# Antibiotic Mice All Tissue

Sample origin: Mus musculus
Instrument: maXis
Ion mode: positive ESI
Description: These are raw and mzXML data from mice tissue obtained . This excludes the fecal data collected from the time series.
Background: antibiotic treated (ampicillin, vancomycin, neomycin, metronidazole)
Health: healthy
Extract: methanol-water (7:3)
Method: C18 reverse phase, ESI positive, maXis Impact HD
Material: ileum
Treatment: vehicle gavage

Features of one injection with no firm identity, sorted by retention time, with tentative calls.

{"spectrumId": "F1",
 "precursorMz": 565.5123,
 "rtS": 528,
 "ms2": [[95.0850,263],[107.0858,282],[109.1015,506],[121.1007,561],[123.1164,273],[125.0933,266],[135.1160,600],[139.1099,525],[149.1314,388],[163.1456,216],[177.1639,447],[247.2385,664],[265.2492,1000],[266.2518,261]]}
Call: The ion is C36H69O4+.

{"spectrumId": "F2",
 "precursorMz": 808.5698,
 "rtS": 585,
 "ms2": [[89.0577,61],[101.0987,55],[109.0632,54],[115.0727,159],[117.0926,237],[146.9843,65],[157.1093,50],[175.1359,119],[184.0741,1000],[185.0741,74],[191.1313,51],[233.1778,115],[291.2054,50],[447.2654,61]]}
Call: Tentatively CCCCCCCCCCCCCCCC(=O)OCC(COP(=O)([O-])OCC[N+](C)(C)C)OC(=O)CCCCCCCC1OOC(CCCCCCCC)O1 or a related isomer (C42H82NO11P, [M+H]+). Class: Glycerophospholipids. Confidence 0.57.
Structure candidates for C42H82NO11P [M+H]+, most likely first: 0.57 CCCCCCCCCCCCCCCC(=O)OCC(COP(=O)([O-])OCC[N+](C)(C)C)OC(=O)CCCCCCCC1OOC(CCCCCCCC)O1; 0.43 other
Peak formulas, by exact mass: 233.1778 C15H23NO+•; 175.1359 C12H17N+•; 146.9843 C4H4O4P+

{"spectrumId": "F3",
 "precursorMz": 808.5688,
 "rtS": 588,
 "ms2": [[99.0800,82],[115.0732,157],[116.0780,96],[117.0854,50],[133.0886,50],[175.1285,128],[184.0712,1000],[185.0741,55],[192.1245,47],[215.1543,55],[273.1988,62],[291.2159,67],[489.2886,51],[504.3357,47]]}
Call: Tentative composition C42H83NO11P+. Class: Glycerophospholipids. Confidence 0.73.
Peak formulas, by exact mass: 291.2159 C15H31O5+; 184.0712 C9H12O4+•; 99.0800 C6H11O+
